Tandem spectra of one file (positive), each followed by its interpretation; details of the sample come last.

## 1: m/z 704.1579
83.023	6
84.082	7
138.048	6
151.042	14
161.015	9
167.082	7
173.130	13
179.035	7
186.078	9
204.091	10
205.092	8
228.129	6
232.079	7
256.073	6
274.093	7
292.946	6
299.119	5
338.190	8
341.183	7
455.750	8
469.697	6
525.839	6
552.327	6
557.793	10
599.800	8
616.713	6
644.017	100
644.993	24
Small ions: 84.082 C5H10N+, 83.023 C3H3N2O+. No formula scored well. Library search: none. Observed at 2.5 min.

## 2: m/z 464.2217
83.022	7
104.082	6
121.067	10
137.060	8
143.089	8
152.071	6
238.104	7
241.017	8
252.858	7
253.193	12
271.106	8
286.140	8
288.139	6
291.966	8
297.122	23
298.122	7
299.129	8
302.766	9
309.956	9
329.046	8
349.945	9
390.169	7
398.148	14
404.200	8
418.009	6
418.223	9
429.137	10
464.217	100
Neutral losses: C2H4O2 to 404.200. Small ions: 104.082 C3H10N3O+, 83.022 C3H3N2O+. No formula scored well. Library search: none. Observed at 3.1 min.

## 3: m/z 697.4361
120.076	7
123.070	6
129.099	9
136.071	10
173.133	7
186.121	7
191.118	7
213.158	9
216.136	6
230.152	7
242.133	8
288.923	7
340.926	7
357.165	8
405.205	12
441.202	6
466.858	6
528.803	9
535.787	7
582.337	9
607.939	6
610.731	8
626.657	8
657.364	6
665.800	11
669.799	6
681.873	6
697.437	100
Ion formula probably C38H62N2NaO8+. This ion alone may not settle the call. Observed at 3.3 min.

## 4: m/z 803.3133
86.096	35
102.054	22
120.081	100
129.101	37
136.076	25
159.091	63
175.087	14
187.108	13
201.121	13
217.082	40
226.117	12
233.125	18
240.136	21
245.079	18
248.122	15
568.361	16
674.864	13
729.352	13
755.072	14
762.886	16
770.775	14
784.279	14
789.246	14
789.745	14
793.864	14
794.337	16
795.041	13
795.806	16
Small ions: 102.054 C4H8NO2+, 86.096 C5H12N+. No formula scored well. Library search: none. Observed at 3.6 min.

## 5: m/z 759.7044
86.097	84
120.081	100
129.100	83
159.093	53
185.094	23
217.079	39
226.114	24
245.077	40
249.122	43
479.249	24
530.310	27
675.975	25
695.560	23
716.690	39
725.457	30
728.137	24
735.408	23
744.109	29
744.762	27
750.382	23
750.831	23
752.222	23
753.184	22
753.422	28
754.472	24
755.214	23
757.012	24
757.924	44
Small ions: 120.081 C8H10N+, 86.097 C5H12N+. No formula scored well. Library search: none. Observed at 3.6 min.

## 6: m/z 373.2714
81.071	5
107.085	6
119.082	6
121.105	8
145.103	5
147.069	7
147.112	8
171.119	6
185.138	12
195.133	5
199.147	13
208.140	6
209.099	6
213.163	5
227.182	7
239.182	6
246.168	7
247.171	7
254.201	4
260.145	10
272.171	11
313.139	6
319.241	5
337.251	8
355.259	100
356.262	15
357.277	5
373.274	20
Ion formula probably C24H37O3+. Likely class: Steroids and steroid derivatives. Observed at 3.7 min.
Peak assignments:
  81.071 = C6H9+
  107.085 = C8H11+
  199.147 = C15H19+
  213.163 = C16H21+
  247.171 = C16H23O2+
  319.241 = C24H31+ (3 H2O lost)
  337.251 = C24H33O+ (2 H2O lost)
  355.259 = C24H35O2+ (H2O lost)
  373.274 = C24H37O3+ precursor

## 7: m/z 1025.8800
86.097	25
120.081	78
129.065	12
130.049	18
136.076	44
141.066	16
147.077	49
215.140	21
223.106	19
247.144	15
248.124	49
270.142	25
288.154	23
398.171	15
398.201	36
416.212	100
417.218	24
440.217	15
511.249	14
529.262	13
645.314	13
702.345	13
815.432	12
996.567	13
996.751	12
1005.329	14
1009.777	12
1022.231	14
Small ions: 120.081 C8H10N+, 86.097 C5H12N+. No formula scored well. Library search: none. Observed at 3.8 min.

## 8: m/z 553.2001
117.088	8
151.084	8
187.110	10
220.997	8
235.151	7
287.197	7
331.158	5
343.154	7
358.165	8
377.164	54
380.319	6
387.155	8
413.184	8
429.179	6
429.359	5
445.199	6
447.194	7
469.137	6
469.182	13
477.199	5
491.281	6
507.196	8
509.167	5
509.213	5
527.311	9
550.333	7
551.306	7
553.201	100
Neutral losses: CH2O2 to 507.196, C6H8O6 to 377.164. No formula scored well. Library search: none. Observed at 3.8 min.

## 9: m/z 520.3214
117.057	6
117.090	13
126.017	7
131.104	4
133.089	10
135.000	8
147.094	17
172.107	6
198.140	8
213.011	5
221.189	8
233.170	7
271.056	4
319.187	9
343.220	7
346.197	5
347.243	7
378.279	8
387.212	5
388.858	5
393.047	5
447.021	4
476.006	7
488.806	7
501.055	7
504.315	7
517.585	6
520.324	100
Ranked ion formulas (unconfirmed): C28H46N3O4S+ (77% of fragment height). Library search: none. Observed at 3.8 min.

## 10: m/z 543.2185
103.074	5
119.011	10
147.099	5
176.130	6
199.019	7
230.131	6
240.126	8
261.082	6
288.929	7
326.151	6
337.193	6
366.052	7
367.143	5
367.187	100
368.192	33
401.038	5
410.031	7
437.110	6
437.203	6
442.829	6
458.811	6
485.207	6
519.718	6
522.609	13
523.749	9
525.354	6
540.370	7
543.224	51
Ion formula probably C27H36NaO10+. Observed at 4.0 min.
Peak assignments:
  103.074 = C5H11O2+
  199.019 = C6H8NaO6+
  261.082 = C7H17O10+
  367.187 = C21H28NaO4+
  543.224 = C27H36NaO10+ precursor

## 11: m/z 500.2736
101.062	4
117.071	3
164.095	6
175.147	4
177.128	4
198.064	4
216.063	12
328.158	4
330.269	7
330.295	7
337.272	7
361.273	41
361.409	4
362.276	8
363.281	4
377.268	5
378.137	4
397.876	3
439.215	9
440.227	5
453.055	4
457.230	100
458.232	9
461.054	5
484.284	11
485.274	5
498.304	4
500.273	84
Likely the lipid LPE 18:2 (C23H44NO7P, [M+Na]+). Observed at 4.2 min.
Peak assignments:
  439.215 = C21H37NaO6P+ (C2H7NO lost)
  457.230 = C21H39NaO7P+ (C2H5N lost)
  500.273 = C23H44NNaO7P+ precursor

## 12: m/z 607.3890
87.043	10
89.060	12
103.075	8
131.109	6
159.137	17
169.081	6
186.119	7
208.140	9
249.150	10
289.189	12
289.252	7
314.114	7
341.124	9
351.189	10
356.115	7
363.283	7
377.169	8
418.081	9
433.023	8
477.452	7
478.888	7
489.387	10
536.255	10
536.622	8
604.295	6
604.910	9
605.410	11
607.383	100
Small ions: 89.060 C4H9O2+, 87.043 C4H7O2+. No formula scored well. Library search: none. Observed at 4.4 min.

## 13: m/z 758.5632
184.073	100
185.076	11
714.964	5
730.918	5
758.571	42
Ion formula probably C42H81NO8P+. Observed at 4.5 min.
Peak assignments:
  184.073 = C5H15NO4P+
  758.571 = C42H81NO8P+ precursor

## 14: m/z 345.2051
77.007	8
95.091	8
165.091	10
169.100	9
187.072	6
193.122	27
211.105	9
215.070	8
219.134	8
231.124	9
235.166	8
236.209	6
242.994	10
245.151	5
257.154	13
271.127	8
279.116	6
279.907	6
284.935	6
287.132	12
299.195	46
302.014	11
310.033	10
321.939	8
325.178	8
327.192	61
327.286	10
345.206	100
Tentatively 11-Nor-9-carboxy-.DELTA.9-THC, CCCCCc1cc(O)c2c(c1)OC(C)(C)C1CCC(C(=O)O)=CC21 (C21H28O4, [M+H]+). Observed at 4.5 min.

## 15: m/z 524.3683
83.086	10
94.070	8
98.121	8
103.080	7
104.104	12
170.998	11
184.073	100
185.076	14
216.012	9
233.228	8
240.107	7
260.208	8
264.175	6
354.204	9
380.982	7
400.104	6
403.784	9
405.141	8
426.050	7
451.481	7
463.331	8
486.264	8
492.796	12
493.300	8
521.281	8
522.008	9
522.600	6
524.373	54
Ion formula probably C26H55NO7P+. Likely class: Glycerophospholipids. Observed at 4.7 min.
Peak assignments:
  83.086 = C6H11+
  184.073 = C5H15NO4P+
  233.228 = C17H29+
  264.175 = C19H22N+
  354.204 = C15H33NO6P+
  524.373 = C26H55NO7P+ precursor

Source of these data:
Source: Homo sapiens
Acquired on: maXis
Data set: DrugMetabolism
Tags: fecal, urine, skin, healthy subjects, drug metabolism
